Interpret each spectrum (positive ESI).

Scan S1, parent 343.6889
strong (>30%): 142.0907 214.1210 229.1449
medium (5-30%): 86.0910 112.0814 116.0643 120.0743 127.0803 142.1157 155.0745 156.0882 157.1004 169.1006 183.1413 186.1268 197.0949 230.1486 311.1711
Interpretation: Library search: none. No formula scored well. It comes off at 152 s.

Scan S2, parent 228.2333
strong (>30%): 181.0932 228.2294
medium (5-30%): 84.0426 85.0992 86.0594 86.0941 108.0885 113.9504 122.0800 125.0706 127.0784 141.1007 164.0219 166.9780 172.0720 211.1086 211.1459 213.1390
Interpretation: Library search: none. No formula scored well. Small ions: 86.0594 C4H8NO+. It comes off at 317 s.

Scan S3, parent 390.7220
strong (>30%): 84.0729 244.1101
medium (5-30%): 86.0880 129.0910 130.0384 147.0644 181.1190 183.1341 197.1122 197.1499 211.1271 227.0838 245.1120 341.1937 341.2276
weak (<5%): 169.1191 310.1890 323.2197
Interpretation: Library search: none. No formula scored well. Small ions: 130.0384 C7H4N3+, 129.0910 C7H13O2+. It comes off at 141 s.

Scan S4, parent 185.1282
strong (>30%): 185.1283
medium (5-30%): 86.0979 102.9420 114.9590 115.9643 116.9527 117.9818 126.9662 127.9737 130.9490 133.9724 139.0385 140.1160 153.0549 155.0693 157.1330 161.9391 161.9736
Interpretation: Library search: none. No formula scored well. Mass differences fit CO to 157.1330. Small ions: 157.1330 C8H17N2O+. It comes off at 429 s.

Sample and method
Species named by the depositors: Escherichia coli
Acquired on: maXis 4G
Preparation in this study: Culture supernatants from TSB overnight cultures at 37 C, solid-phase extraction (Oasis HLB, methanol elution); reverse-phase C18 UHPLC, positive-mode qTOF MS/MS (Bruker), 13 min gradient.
Material: culture supernatant
Medium: tryptic soy broth
Extract: solid-phase extraction, methanol eluate
Study: AMG Bloom Attack
